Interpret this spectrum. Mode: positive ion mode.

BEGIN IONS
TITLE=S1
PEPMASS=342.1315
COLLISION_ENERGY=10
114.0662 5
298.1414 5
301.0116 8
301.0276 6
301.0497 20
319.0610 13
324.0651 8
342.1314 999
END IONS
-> Composition C17H21NNaO5+; not identified further. A better scan would help confirm this.

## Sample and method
Organism listed for the study: Homo sapiens
Data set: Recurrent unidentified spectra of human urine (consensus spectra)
